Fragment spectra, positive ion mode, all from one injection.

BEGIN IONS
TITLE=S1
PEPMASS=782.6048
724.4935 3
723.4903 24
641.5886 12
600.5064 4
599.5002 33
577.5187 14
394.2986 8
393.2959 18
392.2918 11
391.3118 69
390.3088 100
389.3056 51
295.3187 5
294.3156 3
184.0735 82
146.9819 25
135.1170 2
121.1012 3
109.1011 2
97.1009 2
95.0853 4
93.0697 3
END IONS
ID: Ion formula probably C45H85NO7P+. A better scan would help confirm this. Retention 3688 s.

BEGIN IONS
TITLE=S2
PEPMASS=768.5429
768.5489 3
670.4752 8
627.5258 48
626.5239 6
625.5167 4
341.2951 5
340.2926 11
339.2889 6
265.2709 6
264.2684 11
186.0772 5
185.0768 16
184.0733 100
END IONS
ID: Losses from the precursor: C2H8NO4P to 627.5258. Ion formula probably C43H77NO8P+. The selected precursor is its M+2 isotope peak. Retention 3300 s.

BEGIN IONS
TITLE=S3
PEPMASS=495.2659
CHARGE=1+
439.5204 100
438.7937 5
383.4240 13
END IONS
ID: The ion is C30H40O4P+. A better scan would help confirm this. Much of the strong signal is not assigned to this ion. Retention 3569 s.

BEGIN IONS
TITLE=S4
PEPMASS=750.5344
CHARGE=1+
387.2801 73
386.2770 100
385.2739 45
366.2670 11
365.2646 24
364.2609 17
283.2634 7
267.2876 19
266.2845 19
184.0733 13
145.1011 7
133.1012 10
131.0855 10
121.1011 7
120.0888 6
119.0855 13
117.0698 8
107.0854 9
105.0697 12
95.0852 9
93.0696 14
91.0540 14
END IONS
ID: Fragments with one fitting formula: 133.1012 C10H13+, 131.0855 C10H11+, 119.0855 C9H11+, 107.0854 C8H11+, 105.0697 C8H9+, 95.0852 C7H11+, 93.0696 C7H9+, 91.0540 C7H7+. Formula: undetermined. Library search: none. Retention 3339 s.

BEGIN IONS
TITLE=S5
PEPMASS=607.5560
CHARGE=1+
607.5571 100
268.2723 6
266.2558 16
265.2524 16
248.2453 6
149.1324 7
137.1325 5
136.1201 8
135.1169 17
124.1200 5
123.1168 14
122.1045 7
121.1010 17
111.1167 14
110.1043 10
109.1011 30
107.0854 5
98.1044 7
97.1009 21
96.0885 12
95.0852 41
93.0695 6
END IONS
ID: Ion formula probably C39H73O4+. Retention 3189 s.

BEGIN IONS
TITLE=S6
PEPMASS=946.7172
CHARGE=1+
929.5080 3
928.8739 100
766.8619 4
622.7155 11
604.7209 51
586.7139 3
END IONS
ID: The ion is C52H100NO13+. A better scan would help confirm this. Much of the strong signal is not assigned to this ion. Retention 3633 s.

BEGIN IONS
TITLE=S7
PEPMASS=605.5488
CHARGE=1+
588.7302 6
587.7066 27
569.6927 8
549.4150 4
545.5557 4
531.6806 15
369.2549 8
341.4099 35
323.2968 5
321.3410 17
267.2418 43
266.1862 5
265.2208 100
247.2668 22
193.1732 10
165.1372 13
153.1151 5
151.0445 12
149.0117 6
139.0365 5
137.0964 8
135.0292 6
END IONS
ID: The ion is C39H73O4+. A better scan would help confirm this. Retention 3662 s.

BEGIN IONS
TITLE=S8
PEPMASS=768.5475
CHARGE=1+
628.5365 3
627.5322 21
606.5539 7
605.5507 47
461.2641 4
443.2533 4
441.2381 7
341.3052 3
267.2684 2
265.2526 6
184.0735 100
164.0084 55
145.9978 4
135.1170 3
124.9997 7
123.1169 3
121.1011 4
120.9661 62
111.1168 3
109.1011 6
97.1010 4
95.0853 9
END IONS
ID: Ion formula probably C41H80NNaO8P+. A better scan would help confirm this. Retention 3605 s.

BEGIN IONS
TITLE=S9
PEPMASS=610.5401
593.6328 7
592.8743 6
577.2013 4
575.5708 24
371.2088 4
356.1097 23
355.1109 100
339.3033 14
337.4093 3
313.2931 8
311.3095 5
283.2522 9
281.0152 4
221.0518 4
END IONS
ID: Likely siloxane background ion. A better scan would help confirm this. Retention 3611 s.

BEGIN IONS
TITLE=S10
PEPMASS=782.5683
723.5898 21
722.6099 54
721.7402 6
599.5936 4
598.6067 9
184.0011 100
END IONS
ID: Ion formula probably C44H81NO8P+. Retention 3339 s.

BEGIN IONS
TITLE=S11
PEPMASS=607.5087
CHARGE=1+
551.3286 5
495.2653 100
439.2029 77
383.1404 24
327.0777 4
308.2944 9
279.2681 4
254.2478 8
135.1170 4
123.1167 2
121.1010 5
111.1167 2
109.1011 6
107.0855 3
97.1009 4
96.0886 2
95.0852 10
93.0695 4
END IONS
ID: Fragments with one fitting formula: 121.1010 C9H13+, 109.1011 C8H13+, 95.0852 C7H11+. Formula: undetermined. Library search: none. Retention 3348 s.

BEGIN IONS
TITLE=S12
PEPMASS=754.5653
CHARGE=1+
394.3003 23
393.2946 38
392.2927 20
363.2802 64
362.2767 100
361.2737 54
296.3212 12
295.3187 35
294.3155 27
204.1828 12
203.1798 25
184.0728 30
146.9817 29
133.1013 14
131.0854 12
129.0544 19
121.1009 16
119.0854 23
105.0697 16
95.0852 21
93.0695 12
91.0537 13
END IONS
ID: Fragments with one fitting formula: 133.1013 C10H13+, 129.0544 C6H9O3+, 121.1009 C9H13+, 119.0854 C9H11+, 105.0697 C8H9+, 95.0852 C7H11+, 93.0695 C7H9+, 91.0537 C7H7+. Formula: undetermined. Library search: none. Retention 3573 s.

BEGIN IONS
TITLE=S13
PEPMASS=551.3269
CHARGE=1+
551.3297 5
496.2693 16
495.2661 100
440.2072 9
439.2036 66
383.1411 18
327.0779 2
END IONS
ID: C34H48O4P+; most likely C34H47O4P as [M+H]+. No structure assigned. Retention 3565 s.
Structure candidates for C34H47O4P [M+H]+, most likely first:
  bis(2,4-ditert-butylphenyl) phenyl phosphate, CC(C)(C)c1ccc(OP(=O)(Oc2ccccc2)Oc2ccc(C(C)(C)C)cc2C(C)(C)C)c(C(C)(C)C)c1, p=14%
  CC(C)(C)c1ccc(OP(=O)(Oc2ccc(C(C)(C)C)cc2)Oc2ccc(C(C)(C)C)cc2C(C)(C)C)cc1 (in silico), p=3%
  other, p=83%

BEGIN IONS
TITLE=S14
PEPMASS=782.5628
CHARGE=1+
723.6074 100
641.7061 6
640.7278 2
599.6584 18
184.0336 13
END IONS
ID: The ion is C42H82NNaO8P+. A better scan would help confirm this. Much of the strong signal is not assigned to this ion. Retention 3601 s.

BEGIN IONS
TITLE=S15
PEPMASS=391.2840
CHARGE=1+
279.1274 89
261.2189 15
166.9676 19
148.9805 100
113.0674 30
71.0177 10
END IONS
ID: Ion formula probably C24H39O4+. A better scan would help confirm this. Much of the strong signal is not assigned to this ion. Retention 3219 s.

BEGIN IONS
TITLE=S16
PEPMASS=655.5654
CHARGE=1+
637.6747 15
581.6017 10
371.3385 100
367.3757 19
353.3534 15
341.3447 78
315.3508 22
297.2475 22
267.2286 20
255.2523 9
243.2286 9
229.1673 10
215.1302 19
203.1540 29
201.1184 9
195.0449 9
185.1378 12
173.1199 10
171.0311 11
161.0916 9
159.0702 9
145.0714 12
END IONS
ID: The ion is C43H75O4+. A better scan would help confirm this. Retention 3177 s.

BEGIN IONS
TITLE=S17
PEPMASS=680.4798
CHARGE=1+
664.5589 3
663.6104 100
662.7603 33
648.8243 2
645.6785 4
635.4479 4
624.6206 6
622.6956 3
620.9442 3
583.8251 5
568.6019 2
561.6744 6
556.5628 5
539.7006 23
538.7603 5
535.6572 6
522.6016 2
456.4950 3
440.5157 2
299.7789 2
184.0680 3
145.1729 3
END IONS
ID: Ion formula probably C42H67NO4P+. This ion alone may not settle the call. Much of the strong signal is not assigned to this ion. Retention 3557 s.

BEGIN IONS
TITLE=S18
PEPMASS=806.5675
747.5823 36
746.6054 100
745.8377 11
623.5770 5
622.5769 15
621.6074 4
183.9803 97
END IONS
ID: Ion formula probably C46H81NO8P+. A better scan would help confirm this. Retention 3289 s.

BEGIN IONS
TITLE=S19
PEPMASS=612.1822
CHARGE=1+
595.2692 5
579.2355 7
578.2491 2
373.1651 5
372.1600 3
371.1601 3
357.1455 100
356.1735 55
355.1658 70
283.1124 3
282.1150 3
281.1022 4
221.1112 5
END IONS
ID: Tentative formulas, best first: C29H30N3O12+ (77% of fragment height). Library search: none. Retention 3544 s.

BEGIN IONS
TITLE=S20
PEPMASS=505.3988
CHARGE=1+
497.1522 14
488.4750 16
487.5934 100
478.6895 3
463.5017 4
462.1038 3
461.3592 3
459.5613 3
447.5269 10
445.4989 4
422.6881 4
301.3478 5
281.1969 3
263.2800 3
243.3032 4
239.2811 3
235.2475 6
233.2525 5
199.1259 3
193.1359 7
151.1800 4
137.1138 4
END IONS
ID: Ion formula probably C30H53N2O4+. A better scan would help confirm this. Retention 3665 s.

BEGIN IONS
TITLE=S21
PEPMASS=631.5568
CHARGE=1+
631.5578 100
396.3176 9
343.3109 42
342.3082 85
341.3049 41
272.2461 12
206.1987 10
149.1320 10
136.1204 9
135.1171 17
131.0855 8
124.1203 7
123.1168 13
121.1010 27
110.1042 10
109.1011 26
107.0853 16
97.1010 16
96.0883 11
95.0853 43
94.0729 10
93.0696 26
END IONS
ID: Fragments with one fitting formula: 135.1171 C10H15+, 123.1168 C9H15+, 121.1010 C9H13+, 109.1011 C8H13+, 107.0853 C8H11+, 97.1010 C7H13+, 95.0853 C7H11+, 93.0696 C7H9+. Formula: undetermined. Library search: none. Retention 3172 s.

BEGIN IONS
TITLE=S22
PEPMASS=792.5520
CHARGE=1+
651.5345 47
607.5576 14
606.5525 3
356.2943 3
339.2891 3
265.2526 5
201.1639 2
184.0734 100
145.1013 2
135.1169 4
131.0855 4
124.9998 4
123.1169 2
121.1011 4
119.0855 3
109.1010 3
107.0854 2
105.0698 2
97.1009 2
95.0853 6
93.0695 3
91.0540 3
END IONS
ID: Losses from the precursor: C2H8NO4P to 651.5345. The ion is C45H79NO8P+. Class: Glycerophospholipids. A better scan would help confirm this. Retention 3318 s.

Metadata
Organism: Homo sapiens
Acquired on: LTQ Orbitrap Velos
Time: 48 h
Treatment: mock infection (no virus)
Material: primary lung fibroblasts
Method: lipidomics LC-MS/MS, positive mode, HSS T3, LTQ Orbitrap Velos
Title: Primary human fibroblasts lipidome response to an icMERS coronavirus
